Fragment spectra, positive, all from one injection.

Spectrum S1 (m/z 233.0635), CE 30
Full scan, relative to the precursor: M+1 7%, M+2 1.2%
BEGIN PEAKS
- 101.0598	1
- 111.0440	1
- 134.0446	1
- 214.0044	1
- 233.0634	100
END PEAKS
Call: Composition C7H14NaO7+; not identified further. Another ion of the same compound would help confirm this. RT = 462 s

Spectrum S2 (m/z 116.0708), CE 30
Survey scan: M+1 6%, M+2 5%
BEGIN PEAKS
- 70.0653	100 [C4H8N+ (CH2O2 lost)]
- 74.0237	5 [C2H4NO2+ (C3H6 lost)]
- 116.0707	29 [precursor]
END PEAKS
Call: Composition C5H10NO2+; not identified further. Class: Carboxylic acids and derivatives. Possibly formed in the source. (p = 1.00). RT = 463 s

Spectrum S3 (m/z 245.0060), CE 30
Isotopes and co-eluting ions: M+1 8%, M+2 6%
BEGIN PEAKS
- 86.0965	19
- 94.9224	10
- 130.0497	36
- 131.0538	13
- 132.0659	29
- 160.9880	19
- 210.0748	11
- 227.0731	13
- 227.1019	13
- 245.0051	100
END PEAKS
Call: Formula: undetermined. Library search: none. RT = 466 s

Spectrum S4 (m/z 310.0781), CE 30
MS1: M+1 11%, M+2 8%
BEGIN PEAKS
- 70.0653	2
- 148.0249	100 [C5H10NS2+ (C6H10O5 lost)]
- 213.1235	4
- 310.0777	9 [precursor]
END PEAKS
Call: Tentative composition C11H20NO5S2+. (p = 0.51). RT = 466 s.
Ranked candidates for C11H19NO5S2 [M+H]+: CSC=CCC(=N)SC1OC(CO)C(O)C(O)C1O (in silico) 12%; other 88%

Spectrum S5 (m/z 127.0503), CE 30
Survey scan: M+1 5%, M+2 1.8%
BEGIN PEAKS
- 81.0448	100 [C4H5N2+ (CH2O2 lost)]
- 99.0557	2
- 127.0503	29 [precursor]
END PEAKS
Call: Tentatively 4-imidazoleacetic acid, O=C(O)Cc1cnc[nH]1 (C5H6N2O2, [M+H]+). Class: Azoles. (p = 0.56). RT = 467 s.
Ranked candidates for C5H6N2O2 [M+H]+: 4-imidazoleacetic acid, O=C(O)Cc1cnc[nH]1 56%; 4,5-dihydropyrimidine-4-carboxylic acid, O=C(O)C1CC=NC=N1 12%; other 32%

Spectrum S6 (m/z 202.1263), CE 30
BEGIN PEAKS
- 56.0498	71 [C3H6N+ (C7H14OS lost)]
- 70.0653	16 [C4H8N+ (C6H12OS lost)]
- 84.0445	15 [C4H6NO+ (C6H14S lost)]
- 93.0700	15 [C7H9+ (C3H11NOS lost)]
- 114.0551	13
- 138.1279	36 [C9H16N+ (CH4OS lost)]
- 156.0656	32
- 184.0607	12
- 185.0924	15
- 202.1257	100 [precursor]
END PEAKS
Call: Tentatively 9-methanesulfinylnonanenitrile, C[S+]([O-])CCCCCCCCC#N (C10H19NOS, [M+H]+). (p = 0.59) The spectrum may be mixed. RT = 467 s.
Ranked candidates for C10H19NOS [M+H]+: 9-methanesulfinylnonanenitrile, C[S+]([O-])CCCCCCCCC#N 59%; other 41%

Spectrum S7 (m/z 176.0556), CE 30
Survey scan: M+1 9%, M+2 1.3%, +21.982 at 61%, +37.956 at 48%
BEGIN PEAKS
- 87.0078	4 [C3H3O3+ (C3H7NO2 lost)]
- 88.0394	16 [C3H6NO2+ (C3H4O3 lost)]
- 90.0551	18 [C3H8NO2+ (C3H2O3 lost)]
- 112.0395	4 [C5H6NO2+ (CH2O2 + H2O lost)]
- 114.0553	3
- 130.0500	100 [C5H8NO3+ (CH2O2 lost)]
- 130.1228	11
- 158.0450	11 [C6H8NO4+ (H2O lost)]
- 158.0812	4
- 176.0565	4 [precursor]
END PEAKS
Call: Tentatively Alanine, N-(carboxyacetyl)-, CC(NC(=O)CC(=O)O)C(=O)O (C6H9NO5, [M+H]+). Class: Carboxylic acids and derivatives. (p = 0.64). RT = 468 s.
Ranked candidates for C6H9NO5 [M+H]+: Alanine, N-(carboxyacetyl)-, CC(NC(=O)CC(=O)O)C(=O)O 64%; 3-hydroxy-2-(2-oxopropanoylamino)propanoic acid, CC(=O)C(=O)NC(CO)C(=O)O 5%; other 31%

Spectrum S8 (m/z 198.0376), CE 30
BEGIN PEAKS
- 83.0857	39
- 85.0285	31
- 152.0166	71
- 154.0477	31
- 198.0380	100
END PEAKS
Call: Composition C6H9NNaO5+; not identified further. Another ion of the same compound would help confirm this. The spectrum may be mixed. RT = 468 s

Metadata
Source: Arabidopsis thaliana
Instrument: Thermo Q Exactive HF hybrid Orbitrap
Material: plant tissue
Method: HILIC amide, positive mode
Project: Arabidopsis Nit1 knockout metabolomics
Accession: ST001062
